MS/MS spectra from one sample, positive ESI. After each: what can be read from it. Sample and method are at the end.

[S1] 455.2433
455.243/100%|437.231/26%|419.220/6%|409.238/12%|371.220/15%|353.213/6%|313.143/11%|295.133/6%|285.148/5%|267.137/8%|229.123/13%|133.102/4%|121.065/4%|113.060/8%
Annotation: Ion formula C27H35O6+; adduct and structure open. Possibly formed in the source. It comes off at 6.0 min.
Fragment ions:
- 113.060 = C6H9O2+
- 121.065 = C8H9O+
- 133.102 = C10H13+
- 229.123 = C15H17O2+
- 267.137 = C18H19O2+
- 285.148 = C18H21O3+
- 295.133 = C19H19O3+
- 313.143 = C19H21O4+
- 409.238 = C26H33O4+ (loss of CH2O2)
- 455.243 = precursor

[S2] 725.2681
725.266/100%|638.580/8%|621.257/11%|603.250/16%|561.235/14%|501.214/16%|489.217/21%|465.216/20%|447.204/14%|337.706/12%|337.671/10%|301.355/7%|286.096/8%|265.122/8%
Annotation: Ranked ion formulas (unconfirmed): C38H42N2NaO11+ (score 0.25, explains 58%). It comes off at 6.0 min.

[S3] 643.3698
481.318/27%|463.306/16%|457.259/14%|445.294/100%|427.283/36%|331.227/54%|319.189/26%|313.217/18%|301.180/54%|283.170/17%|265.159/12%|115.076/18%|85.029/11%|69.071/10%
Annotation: Ion C33H55O12+, likely [M+H]+ of C33H54O12; structure open. Likely class: Steroids and steroid derivatives. It comes off at 6.1 min.
Fragment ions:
- 69.071 = C5H9+
- 85.029 = C4H5O2+
- 115.076 = C6H11O2+
- 265.159 = C19H21O+
- 283.170 = C19H23O2+
- 301.180 = C19H25O3+
- 313.217 = C21H29O2+
- 331.227 = C21H31O3+
- 445.294 = C27H41O5+
- 463.306 = C27H43O6+
- 481.318 = C27H45O7+

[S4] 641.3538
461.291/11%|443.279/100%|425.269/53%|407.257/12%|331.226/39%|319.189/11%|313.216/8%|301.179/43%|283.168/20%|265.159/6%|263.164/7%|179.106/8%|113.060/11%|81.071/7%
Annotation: Ion C33H53O12+, likely [M+H]+ of C33H52O12; structure open. Likely class: Steroids and steroid derivatives. It comes off at 6.1 min.
Fragment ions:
- 81.071 = C6H9+
- 113.060 = C6H9O2+
- 179.106 = C11H15O2+
- 263.164 = C16H23O3+
- 265.159 = C19H21O+
- 283.168 = C19H23O2+
- 301.179 = C19H25O3+
- 313.216 = C21H29O2+
- 331.226 = C21H31O3+
- 443.279 = C27H39O5+
- 461.291 = C27H41O6+

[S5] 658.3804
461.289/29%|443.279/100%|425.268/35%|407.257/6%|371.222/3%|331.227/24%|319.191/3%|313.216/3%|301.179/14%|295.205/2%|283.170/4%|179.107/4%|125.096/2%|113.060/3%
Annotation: Ion C33H56NO12+, likely [M+NH4]+ of C33H52O12; structure open. Much of the strong signal is not assigned to this ion. It comes off at 6.1 min.

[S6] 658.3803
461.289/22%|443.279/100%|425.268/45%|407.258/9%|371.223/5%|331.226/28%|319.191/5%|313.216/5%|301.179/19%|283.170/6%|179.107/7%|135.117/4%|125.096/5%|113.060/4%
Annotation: Ion C33H56NO12+, likely [M+NH4]+ of C33H52O12; structure open. Much of the strong signal is not assigned to this ion. It comes off at 6.1 min.

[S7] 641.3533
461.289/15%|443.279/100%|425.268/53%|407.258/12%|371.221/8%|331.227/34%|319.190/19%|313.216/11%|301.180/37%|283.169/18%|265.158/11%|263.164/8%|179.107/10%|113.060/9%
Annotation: Ion C33H53O12+, likely [M+H]+ of C33H52O12; structure open. Likely class: Steroids and steroid derivatives. It comes off at 6.1 min.
Fragment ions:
- 113.060 = C6H9O2+
- 179.107 = C11H15O2+
- 263.164 = C16H23O3+
- 265.158 = C19H21O+
- 283.169 = C19H23O2+
- 301.180 = C19H25O3+
- 313.216 = C21H29O2+
- 319.190 = C19H27O4+
- 331.227 = C21H31O3+
- 371.221 = C23H31O4+
- 443.279 = C27H39O5+
- 461.289 = C27H41O6+

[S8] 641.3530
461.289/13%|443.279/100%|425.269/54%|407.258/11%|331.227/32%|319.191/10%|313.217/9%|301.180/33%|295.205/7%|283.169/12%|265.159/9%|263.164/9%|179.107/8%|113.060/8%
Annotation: Ion C33H53O12+, likely [M+H]+ of C33H52O12; structure open. Likely class: Steroids and steroid derivatives. It comes off at 6.2 min.
Fragment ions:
- 113.060 = C6H9O2+
- 179.107 = C11H15O2+
- 263.164 = C16H23O3+
- 265.159 = C19H21O+
- 283.169 = C19H23O2+
- 295.205 = C21H27O+
- 301.180 = C19H25O3+
- 313.217 = C21H29O2+
- 319.191 = C19H27O4+
- 331.227 = C21H31O3+
- 443.279 = C27H39O5+
- 461.289 = C27H41O6+

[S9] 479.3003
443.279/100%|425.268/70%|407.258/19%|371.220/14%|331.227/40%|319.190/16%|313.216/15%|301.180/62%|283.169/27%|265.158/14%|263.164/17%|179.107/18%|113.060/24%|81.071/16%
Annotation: Ion C27H43O7+, likely [M+H]+ of C27H42O7; structure open. Likely class: Steroids and steroid derivatives. It comes off at 6.2 min.
Fragment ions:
- 81.071 = C6H9+
- 113.060 = C6H9O2+
- 179.107 = C11H15O2+
- 263.164 = C16H23O3+
- 301.180 = C19H25O3+
- 313.216 = C21H29O2+
- 319.190 = C19H27O4+
- 331.227 = C21H31O3+
- 407.258 = C27H35O3+ (loss of H8O4)
- 425.268 = C27H37O4+ (loss of 3 H2O)
- 443.279 = C27H39O5+ (loss of 2 H2O)

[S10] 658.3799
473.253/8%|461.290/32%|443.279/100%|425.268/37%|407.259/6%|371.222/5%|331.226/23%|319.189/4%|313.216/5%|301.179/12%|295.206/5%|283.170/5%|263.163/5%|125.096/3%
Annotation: Ion C33H56NO12+, likely [M+NH4]+ of C33H52O12; structure open. Much of the strong signal is not assigned to this ion. It comes off at 6.2 min.

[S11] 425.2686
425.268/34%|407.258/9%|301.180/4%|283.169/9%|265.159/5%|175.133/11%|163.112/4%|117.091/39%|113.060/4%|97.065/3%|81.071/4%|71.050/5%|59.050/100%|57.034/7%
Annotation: Tentative composition C27H37O4+. Possibly formed in the source. It comes off at 6.2 min.
Fragment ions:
- 57.034 = C3H5O+
- 59.050 = C3H7O+
- 71.050 = C4H7O+
- 81.071 = C6H9+
- 117.091 = C6H13O2+
- 175.133 = C9H19O3+
- 265.159 = C19H21O+
- 283.169 = C19H23O2+
- 301.180 = C19H25O3+
- 407.258 = C27H35O3+ (loss of H2O)
- 425.268 = precursor

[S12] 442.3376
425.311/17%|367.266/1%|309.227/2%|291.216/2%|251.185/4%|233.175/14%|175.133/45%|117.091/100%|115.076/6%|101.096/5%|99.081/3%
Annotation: [M+NH4]+ of C21H44O8, probably PPG (7), CC(O)COC(C)COC(C)COC(C)COC(C)COC(C)COC(C)CO. Likely class: Organooxygen compounds. It comes off at 6.2 min.
Fragment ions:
- 101.096 = C6H13O+
- 115.076 = C6H11O2+
- 117.091 = C6H13O2+
- 175.133 = C9H19O3+
- 233.175 = C12H25O4+
- 251.185 = C12H27O5+
- 425.311 = C21H45O8+ (loss of NH3)
Candidates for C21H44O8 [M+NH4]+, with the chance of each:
- 0.76 PPG (7), CC(O)COC(C)COC(C)COC(C)COC(C)COC(C)COC(C)CO
- 0.04 CC(O)COCC(C)OCC(C)OCC(C)OCC(C)OCC(C)OCC(C)O
- 0.20 none of these

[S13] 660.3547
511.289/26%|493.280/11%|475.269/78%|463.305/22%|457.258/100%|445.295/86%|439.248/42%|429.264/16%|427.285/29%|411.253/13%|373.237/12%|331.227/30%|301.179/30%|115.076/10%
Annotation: Ranked ion formulas (unconfirmed): C39H50NO8+ (score 0.21, explains 85%). Fragments with one fitting formula: 115.076 C6H11O2+. It comes off at 6.2 min.

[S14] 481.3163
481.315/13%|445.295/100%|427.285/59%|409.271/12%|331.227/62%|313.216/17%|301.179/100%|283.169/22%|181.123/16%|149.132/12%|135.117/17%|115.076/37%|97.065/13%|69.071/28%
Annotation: Ion C27H45O7+, likely [M+H]+ of C27H44O7; structure open. Likely class: Steroids and steroid derivatives. It comes off at 6.2 min.
Fragment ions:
- 69.071 = C5H9+
- 97.065 = C6H9O+
- 115.076 = C6H11O2+
- 135.117 = C10H15+
- 149.132 = C11H17+
- 181.123 = C11H17O2+
- 331.227 = C21H31O3+
- 427.285 = C27H39O4+ (loss of 3 H2O)
- 445.295 = C27H41O5+ (loss of 2 H2O)
- 481.315 = precursor

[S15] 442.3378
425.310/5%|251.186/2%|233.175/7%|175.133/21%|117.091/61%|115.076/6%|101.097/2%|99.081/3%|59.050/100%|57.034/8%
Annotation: [M+NH4]+ of C21H44O8, probably PPG (7), CC(O)COC(C)COC(C)COC(C)COC(C)COC(C)COC(C)CO. Likely class: Organooxygen compounds. It comes off at 6.2 min.
Fragment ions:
- 57.034 = C3H5O+
- 59.050 = C3H7O+
- 115.076 = C6H11O2+
- 117.091 = C6H13O2+
- 175.133 = C9H19O3+
- 233.175 = C12H25O4+
Candidates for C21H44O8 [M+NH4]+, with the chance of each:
- 0.86 PPG (7), CC(O)COC(C)COC(C)COC(C)COC(C)COC(C)COC(C)CO
- 0.03 CC(O)COCC(C)OCC(C)OCC(C)OCC(C)OCC(C)OCC(C)O
- 0.11 none of these

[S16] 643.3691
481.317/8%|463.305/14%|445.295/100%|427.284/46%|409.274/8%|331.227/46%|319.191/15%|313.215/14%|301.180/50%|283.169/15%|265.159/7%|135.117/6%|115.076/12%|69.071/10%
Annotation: Ion C33H55O12+, likely [M+H]+ of C33H54O12; structure open. Likely class: Steroids and steroid derivatives. It comes off at 6.2 min.
Fragment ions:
- 69.071 = C5H9+
- 115.076 = C6H11O2+
- 135.117 = C10H15+
- 265.159 = C19H21O+
- 283.169 = C19H23O2+
- 301.180 = C19H25O3+
- 319.191 = C19H27O4+
- 331.227 = C21H31O3+
- 445.295 = C27H41O5+
- 463.305 = C27H43O6+
- 481.317 = C27H45O7+

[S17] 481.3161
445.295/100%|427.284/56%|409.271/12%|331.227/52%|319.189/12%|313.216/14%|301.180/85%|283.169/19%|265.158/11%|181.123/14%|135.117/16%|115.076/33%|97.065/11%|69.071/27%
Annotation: Ion C27H45O7+, likely [M+H]+ of C27H44O7; structure open. Likely class: Steroids and steroid derivatives. It comes off at 6.2 min.
Fragment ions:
- 69.071 = C5H9+
- 97.065 = C6H9O+
- 115.076 = C6H11O2+
- 135.117 = C10H15+
- 181.123 = C11H17O2+
- 331.227 = C21H31O3+
- 427.284 = C27H39O4+ (loss of 3 H2O)
- 445.295 = C27H41O5+ (loss of 2 H2O)

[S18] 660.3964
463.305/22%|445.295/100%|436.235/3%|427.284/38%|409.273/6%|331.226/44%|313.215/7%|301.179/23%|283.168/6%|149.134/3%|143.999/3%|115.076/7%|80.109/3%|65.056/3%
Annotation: Ion formula C33H58NO12+; adduct and structure open. Much of the strong signal is not assigned to this ion. It comes off at 6.2 min.

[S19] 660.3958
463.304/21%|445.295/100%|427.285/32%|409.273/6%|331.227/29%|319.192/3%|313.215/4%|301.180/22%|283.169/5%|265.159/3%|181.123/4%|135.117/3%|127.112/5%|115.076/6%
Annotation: Ion formula C33H58NO12+; adduct and structure open. Much of the strong signal is not assigned to this ion. It comes off at 6.2 min.

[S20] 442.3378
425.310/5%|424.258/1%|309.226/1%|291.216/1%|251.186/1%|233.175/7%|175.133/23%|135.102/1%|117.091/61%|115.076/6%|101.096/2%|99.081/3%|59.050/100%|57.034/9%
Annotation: [M+NH4]+ of C21H44O8, probably PPG (7), CC(O)COC(C)COC(C)COC(C)COC(C)COC(C)COC(C)CO. Likely class: Organooxygen compounds. It comes off at 6.3 min.
Fragment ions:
- 57.034 = C3H5O+
- 59.050 = C3H7O+
- 115.076 = C6H11O2+
- 117.091 = C6H13O2+
- 175.133 = C9H19O3+
- 233.175 = C12H25O4+
- 425.310 = C21H45O8+ (loss of NH3)
Candidates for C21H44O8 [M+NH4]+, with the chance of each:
- 0.86 PPG (7), CC(O)COC(C)COC(C)COC(C)COC(C)COC(C)COC(C)CO
- 0.03 CC(O)COCC(C)OCC(C)OCC(C)OCC(C)OCC(C)OCC(C)O
- 0.11 none of these

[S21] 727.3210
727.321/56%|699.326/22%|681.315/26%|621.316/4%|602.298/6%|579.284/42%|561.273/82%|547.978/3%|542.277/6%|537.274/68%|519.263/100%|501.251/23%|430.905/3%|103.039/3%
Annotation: Ranked ion formulas (unconfirmed): C35H52ClN2O12+ (score 0.11, explains 92%). Losses from the precursor: CO to 699.326, CH2O2 to 681.315. It comes off at 6.3 min.

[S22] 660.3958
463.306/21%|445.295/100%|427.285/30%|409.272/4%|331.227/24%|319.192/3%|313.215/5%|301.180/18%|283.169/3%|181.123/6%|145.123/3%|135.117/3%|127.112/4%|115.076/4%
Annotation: Ion formula C33H58NO12+; adduct and structure open. Much of the strong signal is not assigned to this ion. It comes off at 6.3 min.

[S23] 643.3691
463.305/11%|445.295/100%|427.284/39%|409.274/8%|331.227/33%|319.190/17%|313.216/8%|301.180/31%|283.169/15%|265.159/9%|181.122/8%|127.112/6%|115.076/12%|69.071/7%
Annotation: Ion C33H55O12+, likely [M+H]+ of C33H54O12; structure open. Likely class: Steroids and steroid derivatives. It comes off at 6.3 min.
Fragment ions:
- 69.071 = C5H9+
- 115.076 = C6H11O2+
- 127.112 = C8H15O+
- 181.122 = C11H17O2+
- 265.159 = C19H21O+
- 283.169 = C19H23O2+
- 301.180 = C19H25O3+
- 313.216 = C21H29O2+
- 319.190 = C19H27O4+
- 331.227 = C21H31O3+
- 445.295 = C27H41O5+
- 463.305 = C27H43O6+

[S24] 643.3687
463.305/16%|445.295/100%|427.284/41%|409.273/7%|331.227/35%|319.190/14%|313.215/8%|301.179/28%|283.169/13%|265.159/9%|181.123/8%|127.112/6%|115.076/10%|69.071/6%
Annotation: Ion C33H55O12+, likely [M+H]+ of C33H54O12; structure open. Likely class: Steroids and steroid derivatives. It comes off at 6.3 min.
Fragment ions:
- 69.071 = C5H9+
- 115.076 = C6H11O2+
- 127.112 = C8H15O+
- 181.123 = C11H17O2+
- 265.159 = C19H21O+
- 283.169 = C19H23O2+
- 301.179 = C19H25O3+
- 319.190 = C19H27O4+
- 331.227 = C21H31O3+
- 445.295 = C27H41O5+
- 463.305 = C27H43O6+

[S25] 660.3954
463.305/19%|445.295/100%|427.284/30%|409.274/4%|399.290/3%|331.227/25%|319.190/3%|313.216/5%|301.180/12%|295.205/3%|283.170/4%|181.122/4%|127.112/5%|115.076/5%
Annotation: Ion formula C33H58NO12+; adduct and structure open. Much of the strong signal is not assigned to this ion. It comes off at 6.3 min.

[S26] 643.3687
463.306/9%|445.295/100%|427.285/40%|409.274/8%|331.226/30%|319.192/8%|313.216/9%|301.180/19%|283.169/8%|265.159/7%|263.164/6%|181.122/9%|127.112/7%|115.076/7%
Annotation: Ion C33H55O12+, likely [M+H]+ of C33H54O12; structure open. Likely class: Steroids and steroid derivatives. It comes off at 6.3 min.
Fragment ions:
- 115.076 = C6H11O2+
- 127.112 = C8H15O+
- 181.122 = C11H17O2+
- 263.164 = C16H23O3+
- 265.159 = C19H21O+
- 283.169 = C19H23O2+
- 301.180 = C19H25O3+
- 313.216 = C21H29O2+
- 331.226 = C21H31O3+
- 445.295 = C27H41O5+
- 463.306 = C27H43O6+

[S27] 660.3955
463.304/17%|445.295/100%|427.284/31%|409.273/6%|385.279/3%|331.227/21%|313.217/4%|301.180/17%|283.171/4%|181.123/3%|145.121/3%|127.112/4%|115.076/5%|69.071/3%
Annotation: Ion formula C33H58NO12+; adduct and structure open. Much of the strong signal is not assigned to this ion. It comes off at 6.3 min.

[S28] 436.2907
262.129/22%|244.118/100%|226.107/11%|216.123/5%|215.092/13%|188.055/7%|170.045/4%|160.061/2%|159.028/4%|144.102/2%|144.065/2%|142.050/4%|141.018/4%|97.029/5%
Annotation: Ranked ion formulas (unconfirmed): C21H42NO8+ (score 0.62, explains 70%). Top candidate: [M+NH4]+ of C21H38O8. Under C21H42NO8+: main product ions: 262.129 C11H20NO6+, 226.107 C11H16NO4+, 216.123 C10H18NO4+, 215.092 C10H15O5+, 188.055 C7H10NO5+, 159.028 C6H7O5+, 97.029 C5H5O2+. It comes off at 6.3 min.

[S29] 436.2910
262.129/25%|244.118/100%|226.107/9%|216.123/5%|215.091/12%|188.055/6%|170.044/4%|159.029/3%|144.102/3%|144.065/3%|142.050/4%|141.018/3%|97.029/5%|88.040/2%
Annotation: Ranked ion formulas (unconfirmed): C21H42NO8+ (score 0.44, explains 65%). It comes off at 6.4 min.

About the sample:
Sample origin: Rohdea japonica
Acquired on: Orbitrap Fusion
Sample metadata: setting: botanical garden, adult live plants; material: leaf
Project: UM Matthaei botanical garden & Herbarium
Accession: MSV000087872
